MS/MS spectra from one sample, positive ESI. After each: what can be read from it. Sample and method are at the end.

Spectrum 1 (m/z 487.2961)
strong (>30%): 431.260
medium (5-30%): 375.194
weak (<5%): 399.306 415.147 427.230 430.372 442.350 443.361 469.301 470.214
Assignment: Composition C29H44O4P+; not identified further. This scan alone may not settle the call. Much of the strong signal is not assigned to this ion. tR 18.0 min.

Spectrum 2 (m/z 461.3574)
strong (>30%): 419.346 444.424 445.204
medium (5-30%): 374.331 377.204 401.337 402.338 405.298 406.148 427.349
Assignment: Mass differences fit C4H8 to 405.298, C2H4O2 to 401.337. tR 22.2 min.

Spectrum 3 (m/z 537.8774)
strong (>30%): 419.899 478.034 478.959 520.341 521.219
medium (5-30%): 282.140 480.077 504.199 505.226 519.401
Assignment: Reads as inorganic or metal-containing ion. This scan alone may not settle the call. tR 6.9 min.

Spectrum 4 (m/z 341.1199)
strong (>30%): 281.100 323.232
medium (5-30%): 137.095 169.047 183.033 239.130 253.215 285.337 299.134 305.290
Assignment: [M+Na]+ of C14H22O8, probably Acetyltriethyl citrate, CCOC(=O)CC(CC(=O)OCC)(OC(C)=O)C(=O)OCC. tR 7.1 min.
Structure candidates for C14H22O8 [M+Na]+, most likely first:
Acetyltriethyl citrate, CCOC(=O)CC(CC(=O)OCC)(OC(C)=O)C(=O)OCC, p=0.79
other, p=0.21
Peak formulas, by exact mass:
137.095 C9H13O+
169.047 C6H10NaO4+
281.100 C12H18NaO6+ loss of C2H4O2

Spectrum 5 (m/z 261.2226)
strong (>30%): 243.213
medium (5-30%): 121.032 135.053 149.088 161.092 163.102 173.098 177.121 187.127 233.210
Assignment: Mass differences fit H2O to 243.213. tR 11.6 min.

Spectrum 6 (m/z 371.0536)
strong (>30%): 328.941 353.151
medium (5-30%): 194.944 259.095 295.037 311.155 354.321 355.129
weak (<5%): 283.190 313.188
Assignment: Reads as metal adduct ion. This scan alone may not settle the call. tR 14.8 min.

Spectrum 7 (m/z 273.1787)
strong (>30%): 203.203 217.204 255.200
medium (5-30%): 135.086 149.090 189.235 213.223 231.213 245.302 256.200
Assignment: No confident match or formula. tR 20.4 min.

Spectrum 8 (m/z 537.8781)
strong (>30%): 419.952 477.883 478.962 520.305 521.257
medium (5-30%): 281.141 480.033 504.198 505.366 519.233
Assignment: Reads as inorganic or metal-containing ion. This scan alone may not settle the call. tR 5.5 min.

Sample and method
Source: Homo sapiens
MS platform: LTQ Orbitrap Velos
Material: Calu-3 2B4 cells
Method: lipidomics, positive mode
Treatment: icMERS-CoV infection
Time: 3 hours
Dataset: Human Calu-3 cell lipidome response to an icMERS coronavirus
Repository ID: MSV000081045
